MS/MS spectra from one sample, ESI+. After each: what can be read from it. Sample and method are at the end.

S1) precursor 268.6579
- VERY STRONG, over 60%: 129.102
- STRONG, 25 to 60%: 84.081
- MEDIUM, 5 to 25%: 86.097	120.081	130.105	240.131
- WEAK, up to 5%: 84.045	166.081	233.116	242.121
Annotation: No confident formula. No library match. Retention 2.3 min.

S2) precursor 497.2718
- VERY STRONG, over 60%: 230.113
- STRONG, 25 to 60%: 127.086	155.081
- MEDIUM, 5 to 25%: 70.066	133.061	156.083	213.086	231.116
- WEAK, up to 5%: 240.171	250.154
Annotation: [M+H]+ of C22H36N6O7; a weak lead is CCC(C)C(NC(=O)C1CCCN1C(=O)CN)C(=O)N1CCCC1C(=O)NC(CC(N)=O)C(=O)O or something close to it. Class: Polypeptides. Retention 2.3 min.
Structure candidates for C22H36N6O7 [M+H]+, most likely first: CCC(C)C(NC(=O)C1CCCN1C(=O)CN)C(=O)N1CCCC1C(=O)NC(CC(N)=O)C(=O)O, p=30%; CC(C)CC(NC(=O)C1CCCN1C(=O)CN)C(=O)N1CCCC1C(=O)NC(CC(N)=O)C(=O)O (in silico), p=10%; not listed, p=60%
Fragment ions: 127.086: C6H11N2O+; 133.061: C4H9N2O3+; 155.081: C7H11N2O2+; 213.086: C9H13N2O4+; 230.113: C9H16N3O4+; 240.171: C12H22N3O2+

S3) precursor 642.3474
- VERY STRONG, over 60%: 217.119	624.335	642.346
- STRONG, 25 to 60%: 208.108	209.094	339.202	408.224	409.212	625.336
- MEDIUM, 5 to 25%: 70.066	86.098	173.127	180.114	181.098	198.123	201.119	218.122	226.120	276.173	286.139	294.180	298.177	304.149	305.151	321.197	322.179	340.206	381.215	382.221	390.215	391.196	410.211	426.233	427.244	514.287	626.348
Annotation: Tentative composition C32H52NO12+. This spectrum alone may not be enough to confirm it. Retention 2.4 min.

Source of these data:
Source given for the study: food metagenome
Instrument: maXis
Method: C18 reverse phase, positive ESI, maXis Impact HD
Extract: ethanol-water
Material: food
Data set: GFOP - Food - Plate1-26;28
